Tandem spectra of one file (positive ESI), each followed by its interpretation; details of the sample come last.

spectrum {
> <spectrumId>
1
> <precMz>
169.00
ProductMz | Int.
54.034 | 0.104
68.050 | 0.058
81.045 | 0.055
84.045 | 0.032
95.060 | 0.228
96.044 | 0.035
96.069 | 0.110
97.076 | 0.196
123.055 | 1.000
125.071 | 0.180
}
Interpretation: Not annotated. Retention 449 s.

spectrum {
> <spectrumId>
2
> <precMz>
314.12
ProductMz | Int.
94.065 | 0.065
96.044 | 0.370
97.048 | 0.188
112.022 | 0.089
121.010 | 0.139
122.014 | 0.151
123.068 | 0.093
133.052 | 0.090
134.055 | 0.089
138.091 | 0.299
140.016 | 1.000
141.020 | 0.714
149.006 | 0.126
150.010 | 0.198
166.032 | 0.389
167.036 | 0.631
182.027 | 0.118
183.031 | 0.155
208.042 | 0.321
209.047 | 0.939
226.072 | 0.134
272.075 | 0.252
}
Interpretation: Fragments with one fitting formula: 96.044 C5H6NO+, 94.065 C6H8N+. Retention 452 s.

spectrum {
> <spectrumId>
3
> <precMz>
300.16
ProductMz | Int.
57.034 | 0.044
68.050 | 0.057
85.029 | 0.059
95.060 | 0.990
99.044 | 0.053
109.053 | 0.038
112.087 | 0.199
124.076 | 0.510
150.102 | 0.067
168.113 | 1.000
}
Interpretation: Fragments with one fitting formula: 168.113 C8H14N3O+, 150.102 C8H12N3+, 112.087 C5H10N3+, 99.044 C5H7O2+, 95.060 C5H7N2+, 85.029 C4H5O2+, 68.050 C4H6N+. Retention 454 s.

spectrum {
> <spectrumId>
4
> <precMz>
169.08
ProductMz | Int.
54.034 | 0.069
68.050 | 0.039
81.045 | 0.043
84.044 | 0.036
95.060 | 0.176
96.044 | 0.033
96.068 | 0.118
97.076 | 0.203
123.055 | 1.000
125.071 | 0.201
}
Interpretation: Fragments with one fitting formula: 97.076 C5H9N2+, 95.060 C5H7N2+, 54.034 C3H4N+. Retention 454 s.

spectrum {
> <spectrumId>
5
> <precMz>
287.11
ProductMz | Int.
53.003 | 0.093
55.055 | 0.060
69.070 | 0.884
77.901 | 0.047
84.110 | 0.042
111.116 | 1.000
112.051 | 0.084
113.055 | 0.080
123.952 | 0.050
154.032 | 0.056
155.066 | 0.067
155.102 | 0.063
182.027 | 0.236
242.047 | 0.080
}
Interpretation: Fragments with one fitting formula: 69.070 C5H9+, 55.055 C4H7+. Retention 455 s.

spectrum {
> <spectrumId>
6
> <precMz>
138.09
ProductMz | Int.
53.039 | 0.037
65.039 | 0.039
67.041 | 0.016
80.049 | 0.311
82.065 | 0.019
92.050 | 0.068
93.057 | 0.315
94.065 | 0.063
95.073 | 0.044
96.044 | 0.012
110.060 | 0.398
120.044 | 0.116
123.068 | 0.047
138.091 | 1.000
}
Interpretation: Fragments with one fitting formula: 110.060 C6H8NO+, 94.065 C6H8N+, 92.050 C6H6N+, 80.049 C5H6N+, 65.039 C5H5+, 53.039 C4H5+. Retention 456 s.

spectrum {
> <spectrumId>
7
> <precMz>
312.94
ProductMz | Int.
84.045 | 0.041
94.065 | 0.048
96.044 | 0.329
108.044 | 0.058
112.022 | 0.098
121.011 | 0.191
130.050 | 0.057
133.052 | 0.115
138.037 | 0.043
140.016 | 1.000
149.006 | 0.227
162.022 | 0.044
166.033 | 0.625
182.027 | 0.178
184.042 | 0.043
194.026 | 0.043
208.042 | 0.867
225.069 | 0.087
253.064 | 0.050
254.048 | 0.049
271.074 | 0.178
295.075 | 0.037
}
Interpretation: Fragments with one fitting formula: 108.044 C6H6NO+, 96.044 C5H6NO+. Retention 462 s.

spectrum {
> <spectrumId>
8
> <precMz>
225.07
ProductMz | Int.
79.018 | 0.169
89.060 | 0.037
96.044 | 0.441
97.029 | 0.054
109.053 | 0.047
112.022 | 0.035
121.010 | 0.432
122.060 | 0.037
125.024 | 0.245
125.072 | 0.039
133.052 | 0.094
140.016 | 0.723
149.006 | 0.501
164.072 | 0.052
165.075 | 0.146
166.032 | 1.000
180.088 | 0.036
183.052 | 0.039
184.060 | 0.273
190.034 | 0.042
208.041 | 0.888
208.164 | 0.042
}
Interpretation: Fragments with one fitting formula: 97.029 C5H5O2+, 96.044 C5H6NO+, 79.018 C5H3O+. Retention 462 s.

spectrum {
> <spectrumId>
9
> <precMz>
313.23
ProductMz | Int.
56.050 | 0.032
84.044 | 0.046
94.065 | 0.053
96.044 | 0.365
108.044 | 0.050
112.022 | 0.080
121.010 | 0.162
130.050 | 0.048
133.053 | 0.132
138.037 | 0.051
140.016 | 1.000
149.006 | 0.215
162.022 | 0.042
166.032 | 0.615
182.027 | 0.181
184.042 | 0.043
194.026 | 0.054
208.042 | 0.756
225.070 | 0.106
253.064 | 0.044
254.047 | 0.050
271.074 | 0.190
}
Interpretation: Fragments with one fitting formula: 108.044 C6H6NO+, 96.044 C5H6NO+, 94.065 C6H8N+. Retention 463 s.

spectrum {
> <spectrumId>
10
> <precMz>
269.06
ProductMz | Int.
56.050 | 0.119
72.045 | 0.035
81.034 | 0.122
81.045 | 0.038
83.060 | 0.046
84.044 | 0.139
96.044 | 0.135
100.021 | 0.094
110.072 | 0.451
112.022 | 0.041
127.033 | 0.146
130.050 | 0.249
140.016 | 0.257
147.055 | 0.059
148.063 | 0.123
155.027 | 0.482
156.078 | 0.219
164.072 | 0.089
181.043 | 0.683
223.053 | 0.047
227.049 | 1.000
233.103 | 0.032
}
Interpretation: Fragments with one fitting formula: 147.055 C8H7N2O+, 130.050 C5H8NO3+, 96.044 C5H6NO+, 84.044 C4H6NO+, 81.034 C5H5O+, 56.050 C3H6N+. Retention 464 s.

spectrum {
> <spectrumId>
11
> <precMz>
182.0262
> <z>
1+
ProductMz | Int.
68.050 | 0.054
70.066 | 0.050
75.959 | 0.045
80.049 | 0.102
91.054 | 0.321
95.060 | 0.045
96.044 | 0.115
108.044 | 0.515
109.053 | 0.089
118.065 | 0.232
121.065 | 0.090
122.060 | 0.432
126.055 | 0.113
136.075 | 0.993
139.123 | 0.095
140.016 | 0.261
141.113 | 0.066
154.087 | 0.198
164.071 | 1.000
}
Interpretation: Fragments with one fitting formula: 122.060 C7H8NO+, 118.065 C8H8N+, 108.044 C6H6NO+, 96.044 C5H6NO+, 91.054 C7H7+, 80.049 C5H6N+, 68.050 C4H6N+. Commonly read as 91.054 (benzyl or tropylium), though other structures fit. Retention 465 s.

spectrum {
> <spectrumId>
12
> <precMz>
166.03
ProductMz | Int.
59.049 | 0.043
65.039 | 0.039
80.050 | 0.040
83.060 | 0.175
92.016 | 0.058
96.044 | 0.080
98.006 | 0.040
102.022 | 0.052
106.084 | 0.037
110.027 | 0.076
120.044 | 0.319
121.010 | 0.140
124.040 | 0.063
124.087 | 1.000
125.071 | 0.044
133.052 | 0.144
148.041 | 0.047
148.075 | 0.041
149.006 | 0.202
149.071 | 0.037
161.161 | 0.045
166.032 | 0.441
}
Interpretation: Not annotated. Retention 465 s.

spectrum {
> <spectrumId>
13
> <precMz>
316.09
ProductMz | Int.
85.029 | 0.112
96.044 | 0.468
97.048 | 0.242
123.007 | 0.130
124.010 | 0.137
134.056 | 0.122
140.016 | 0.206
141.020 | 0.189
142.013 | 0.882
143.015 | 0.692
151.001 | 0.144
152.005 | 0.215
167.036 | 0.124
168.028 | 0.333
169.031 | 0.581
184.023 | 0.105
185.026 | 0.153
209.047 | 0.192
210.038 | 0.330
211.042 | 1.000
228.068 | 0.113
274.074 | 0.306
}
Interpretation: Fragments with one fitting formula: 96.044 C5H6NO+, 85.029 C4H5O2+. Retention 467 s.

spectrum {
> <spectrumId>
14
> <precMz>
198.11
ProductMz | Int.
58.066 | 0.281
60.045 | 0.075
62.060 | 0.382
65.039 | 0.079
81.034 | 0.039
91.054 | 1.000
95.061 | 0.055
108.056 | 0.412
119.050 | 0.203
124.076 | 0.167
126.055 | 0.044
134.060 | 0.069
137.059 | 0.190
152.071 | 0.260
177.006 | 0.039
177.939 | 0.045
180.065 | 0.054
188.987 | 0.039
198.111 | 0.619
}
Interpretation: Fragments with one fitting formula: 62.060 C2H8NO+, 60.045 C2H6NO+. Retention 471 s.

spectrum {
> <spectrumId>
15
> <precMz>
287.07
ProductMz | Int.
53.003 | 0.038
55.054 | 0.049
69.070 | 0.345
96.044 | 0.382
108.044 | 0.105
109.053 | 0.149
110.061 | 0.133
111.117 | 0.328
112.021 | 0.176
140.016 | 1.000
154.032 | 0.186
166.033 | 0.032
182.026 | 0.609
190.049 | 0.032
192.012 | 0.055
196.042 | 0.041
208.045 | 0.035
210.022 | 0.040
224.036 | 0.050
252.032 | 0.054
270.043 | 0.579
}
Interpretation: Fragments with one fitting formula: 108.044 C6H6NO+, 96.044 C5H6NO+, 69.070 C5H9+. Retention 473 s.

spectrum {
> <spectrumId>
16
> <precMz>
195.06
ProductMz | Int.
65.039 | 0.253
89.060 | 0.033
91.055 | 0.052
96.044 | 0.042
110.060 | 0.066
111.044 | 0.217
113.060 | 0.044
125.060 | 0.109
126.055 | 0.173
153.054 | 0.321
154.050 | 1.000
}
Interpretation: Fragments with one fitting formula: 126.055 C6H8NO2+, 91.055 C7H7+, 65.039 C5H5+. Retention 484 s.

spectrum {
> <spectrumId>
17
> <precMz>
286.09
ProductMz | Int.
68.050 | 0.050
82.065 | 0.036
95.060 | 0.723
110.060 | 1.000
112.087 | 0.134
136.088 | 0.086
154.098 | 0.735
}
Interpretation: Fragments with one fitting formula: 154.098 C7H12N3O+, 112.087 C5H10N3+, 110.060 C6H8NO+, 95.060 C5H7N2+, 68.050 C4H6N+. Retention 498 s.

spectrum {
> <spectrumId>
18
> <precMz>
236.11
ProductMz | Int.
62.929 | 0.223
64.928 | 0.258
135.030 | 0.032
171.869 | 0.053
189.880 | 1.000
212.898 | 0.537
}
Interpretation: Likely inorganic or metal-containing ion. Estimated probability 0.80. Retention 500 s.

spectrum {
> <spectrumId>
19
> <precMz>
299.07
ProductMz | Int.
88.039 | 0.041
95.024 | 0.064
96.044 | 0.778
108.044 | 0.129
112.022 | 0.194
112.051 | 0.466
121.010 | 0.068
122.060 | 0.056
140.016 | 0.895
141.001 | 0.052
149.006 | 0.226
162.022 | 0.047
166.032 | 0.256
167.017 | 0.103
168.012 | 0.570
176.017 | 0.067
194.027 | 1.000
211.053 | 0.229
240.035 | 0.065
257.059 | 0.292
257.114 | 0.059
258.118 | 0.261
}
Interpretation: Fragments with one fitting formula: 122.060 C7H8NO+, 108.044 C6H6NO+, 96.044 C5H6NO+, 95.024 C4H3N2O+. Retention 502 s.

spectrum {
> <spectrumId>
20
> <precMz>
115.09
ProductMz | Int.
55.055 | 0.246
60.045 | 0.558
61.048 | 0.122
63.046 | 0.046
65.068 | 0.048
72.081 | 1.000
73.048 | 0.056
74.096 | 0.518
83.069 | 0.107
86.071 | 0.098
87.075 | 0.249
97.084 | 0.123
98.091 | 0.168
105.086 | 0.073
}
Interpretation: Not annotated. Retention 522 s.

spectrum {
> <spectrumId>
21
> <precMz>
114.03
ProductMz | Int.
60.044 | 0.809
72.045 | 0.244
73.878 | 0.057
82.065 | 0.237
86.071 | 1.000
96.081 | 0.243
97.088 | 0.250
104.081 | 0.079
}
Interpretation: No annotation. Retention 522 s.

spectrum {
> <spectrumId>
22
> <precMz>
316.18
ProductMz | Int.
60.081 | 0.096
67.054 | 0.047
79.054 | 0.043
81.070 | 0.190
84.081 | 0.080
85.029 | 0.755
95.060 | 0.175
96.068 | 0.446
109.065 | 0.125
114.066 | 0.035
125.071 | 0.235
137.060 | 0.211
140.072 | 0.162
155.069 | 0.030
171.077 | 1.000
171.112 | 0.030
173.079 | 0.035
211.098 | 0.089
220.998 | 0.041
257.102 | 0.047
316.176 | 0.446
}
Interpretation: Fragments with one fitting formula: 125.071 C6H9N2O+, 109.065 C7H9O+, 95.060 C5H7N2+, 85.029 C4H5O2+, 84.081 C5H10N+, 81.070 C6H9+, 60.081 C3H10N+. Commonly read as 85.029 (the acylcarnitine marker), though other structures fit. Retention 523 s.

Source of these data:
Organism or sample type: Homo sapiens
Acquired on: Q Exactive
Preparation in this study: Urine (5 uL) extracted in chloroform/methanol/water (1:3:1) at 4 C, centrifuged; pHILIC (ZIC-pHILIC) LC, Q Exactive Orbitrap, positive mode Top5/Top10 MS/MS.
Clinical group: resistant hypertension patients
Extract: chloroform/methanol/water (1:3:1)
Method: pHILIC, Q Exactive, positive mode MS/MS
Smoking: ExSmoker
Material: urine
Data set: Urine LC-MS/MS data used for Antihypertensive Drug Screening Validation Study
